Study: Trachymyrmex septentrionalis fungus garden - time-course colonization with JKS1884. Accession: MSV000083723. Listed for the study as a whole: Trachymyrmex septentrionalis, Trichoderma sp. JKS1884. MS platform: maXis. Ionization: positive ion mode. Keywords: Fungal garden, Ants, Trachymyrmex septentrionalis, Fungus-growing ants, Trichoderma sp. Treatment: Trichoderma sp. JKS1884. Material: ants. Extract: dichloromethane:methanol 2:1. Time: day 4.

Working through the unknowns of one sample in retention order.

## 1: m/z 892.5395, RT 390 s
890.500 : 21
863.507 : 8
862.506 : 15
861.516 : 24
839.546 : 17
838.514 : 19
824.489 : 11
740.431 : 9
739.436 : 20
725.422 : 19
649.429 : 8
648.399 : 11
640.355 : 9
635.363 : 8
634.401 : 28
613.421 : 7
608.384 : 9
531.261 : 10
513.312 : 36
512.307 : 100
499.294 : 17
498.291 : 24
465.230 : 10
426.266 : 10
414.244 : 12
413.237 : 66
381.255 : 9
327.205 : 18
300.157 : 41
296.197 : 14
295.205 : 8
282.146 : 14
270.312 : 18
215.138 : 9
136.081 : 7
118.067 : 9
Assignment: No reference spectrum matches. No formula scored well. Precursor loses 3 H2O to 838.514.

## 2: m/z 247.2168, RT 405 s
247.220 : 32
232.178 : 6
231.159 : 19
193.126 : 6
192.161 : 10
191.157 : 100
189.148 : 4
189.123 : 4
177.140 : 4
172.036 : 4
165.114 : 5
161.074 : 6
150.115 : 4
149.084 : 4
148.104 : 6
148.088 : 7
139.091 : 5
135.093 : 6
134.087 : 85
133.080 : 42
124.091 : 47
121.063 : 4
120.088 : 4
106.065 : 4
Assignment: Ion C16H27N2+, likely [M+H]+ of C16H26N2; structure open. Much of the strong signal is not assigned to this ion.

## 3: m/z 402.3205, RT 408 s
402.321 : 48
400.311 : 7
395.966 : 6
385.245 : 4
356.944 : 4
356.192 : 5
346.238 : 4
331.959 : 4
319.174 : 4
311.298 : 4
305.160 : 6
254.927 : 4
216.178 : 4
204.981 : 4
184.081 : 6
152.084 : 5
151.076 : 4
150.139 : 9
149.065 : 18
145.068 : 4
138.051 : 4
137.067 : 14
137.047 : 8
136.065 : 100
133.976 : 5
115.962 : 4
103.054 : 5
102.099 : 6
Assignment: Tentative composition C23H40N5O+. This scan alone may not settle the call. Much of the strong signal is not assigned to this ion.

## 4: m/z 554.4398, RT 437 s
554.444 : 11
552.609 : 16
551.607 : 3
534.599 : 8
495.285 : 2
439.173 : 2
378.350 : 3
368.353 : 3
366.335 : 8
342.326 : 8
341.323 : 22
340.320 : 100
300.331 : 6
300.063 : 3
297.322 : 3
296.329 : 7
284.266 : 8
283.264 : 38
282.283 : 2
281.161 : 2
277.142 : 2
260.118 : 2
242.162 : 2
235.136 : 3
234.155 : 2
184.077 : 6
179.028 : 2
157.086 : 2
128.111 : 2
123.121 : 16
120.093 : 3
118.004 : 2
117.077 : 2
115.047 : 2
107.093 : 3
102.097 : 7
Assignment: Composition C32H60NO6+; not identified further. This scan alone may not settle the call.

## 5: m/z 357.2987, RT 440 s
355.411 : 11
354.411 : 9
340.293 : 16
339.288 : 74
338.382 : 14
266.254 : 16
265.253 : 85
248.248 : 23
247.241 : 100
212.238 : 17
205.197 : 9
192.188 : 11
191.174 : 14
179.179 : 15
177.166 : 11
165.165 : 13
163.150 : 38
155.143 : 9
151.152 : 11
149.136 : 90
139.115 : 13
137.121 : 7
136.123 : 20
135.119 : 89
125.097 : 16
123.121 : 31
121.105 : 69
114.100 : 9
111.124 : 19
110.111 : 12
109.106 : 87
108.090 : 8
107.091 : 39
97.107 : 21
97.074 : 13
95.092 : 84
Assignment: Composition C21H41O4+; not identified further. This scan alone may not settle the call. Much of the strong signal is not assigned to this ion.

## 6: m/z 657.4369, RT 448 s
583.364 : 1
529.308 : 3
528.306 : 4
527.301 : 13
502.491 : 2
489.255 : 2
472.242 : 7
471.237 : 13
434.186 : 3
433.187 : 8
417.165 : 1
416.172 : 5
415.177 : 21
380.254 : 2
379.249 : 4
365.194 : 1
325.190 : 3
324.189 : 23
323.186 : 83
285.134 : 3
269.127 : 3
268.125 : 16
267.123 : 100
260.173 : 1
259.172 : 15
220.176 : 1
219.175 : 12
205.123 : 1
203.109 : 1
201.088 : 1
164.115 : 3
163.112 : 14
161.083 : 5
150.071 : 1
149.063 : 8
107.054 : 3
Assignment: Tentatively CC(C)(C)c1cc(CCC(=O)OCC(CO)(CO)COC(=O)CCc2cc(C(C)(C)C)c(O)c(C(C)(C)C)c2)cc(C(C)(C)C)c1O (C39H60O8, [M+H]+). Likely class: Benzene and substituted derivatives.
Chance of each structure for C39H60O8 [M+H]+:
- CC(C)(C)c1cc(CCC(=O)OCC(CO)(CO)COC(=O)CCc2cc(C(C)(C)C)c(O)c(C(C)(C)C)c2)cc(C(C)(C)C)c1O 0.65
- CC(C)(C)c1cc(CCC(=O)OCC(C)(COC(=O)CCc2cc(C(C)(C)C)c(O)c(C(C)(C)C)c2)C(O)O)cc(C(C)(C)C)c1O 0.07
- not listed 0.28
Assigned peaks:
- m/z 163.112 C11H15O+
- m/z 219.175 C15H23O+
- m/z 259.172 C17H23O2+
- m/z 267.123 C14H19O5+
- m/z 323.186 C18H27O5+
- m/z 379.249 C22H35O5+
- m/z 415.177 C23H27O7+
- m/z 433.187 C23H29O8+
- m/z 471.237 C27H35O7+
- m/z 527.301 C31H43O7+

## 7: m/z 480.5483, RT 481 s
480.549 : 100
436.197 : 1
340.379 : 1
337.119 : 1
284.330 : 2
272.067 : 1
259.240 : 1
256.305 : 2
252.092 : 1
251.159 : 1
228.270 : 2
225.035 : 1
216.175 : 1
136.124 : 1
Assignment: Tentative composition C33H70N+.

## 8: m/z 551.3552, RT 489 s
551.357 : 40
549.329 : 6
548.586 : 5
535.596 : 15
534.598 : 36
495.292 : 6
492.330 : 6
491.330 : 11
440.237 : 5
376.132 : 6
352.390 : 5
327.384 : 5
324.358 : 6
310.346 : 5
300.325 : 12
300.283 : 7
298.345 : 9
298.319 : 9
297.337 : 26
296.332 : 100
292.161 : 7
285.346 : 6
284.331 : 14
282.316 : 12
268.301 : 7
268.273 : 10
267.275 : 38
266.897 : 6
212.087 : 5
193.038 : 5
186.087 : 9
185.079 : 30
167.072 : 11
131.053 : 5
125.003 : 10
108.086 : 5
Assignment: Tentative composition C29H52NaO8+. This scan alone may not settle the call.

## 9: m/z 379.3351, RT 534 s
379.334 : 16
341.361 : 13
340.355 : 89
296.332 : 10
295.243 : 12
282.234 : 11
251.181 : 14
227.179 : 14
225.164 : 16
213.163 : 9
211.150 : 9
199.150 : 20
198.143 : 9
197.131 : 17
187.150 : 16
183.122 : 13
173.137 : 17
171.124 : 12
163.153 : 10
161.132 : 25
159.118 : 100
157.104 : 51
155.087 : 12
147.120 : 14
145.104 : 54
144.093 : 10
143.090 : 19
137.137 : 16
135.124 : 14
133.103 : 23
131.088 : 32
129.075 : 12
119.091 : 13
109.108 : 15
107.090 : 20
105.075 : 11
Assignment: Tentative composition C28H43+. Much of the strong signal is not assigned to this ion.

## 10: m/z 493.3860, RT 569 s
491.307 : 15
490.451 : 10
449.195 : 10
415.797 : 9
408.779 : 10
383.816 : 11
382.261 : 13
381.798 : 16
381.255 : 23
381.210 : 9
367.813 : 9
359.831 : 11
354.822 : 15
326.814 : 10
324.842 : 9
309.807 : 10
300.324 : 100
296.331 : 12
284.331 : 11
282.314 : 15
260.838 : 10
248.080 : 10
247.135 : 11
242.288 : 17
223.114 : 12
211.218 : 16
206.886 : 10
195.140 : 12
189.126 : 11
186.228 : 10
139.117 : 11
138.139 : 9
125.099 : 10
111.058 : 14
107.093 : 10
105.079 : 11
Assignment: Tentative composition C28H54NaO5+. This scan alone may not settle the call.
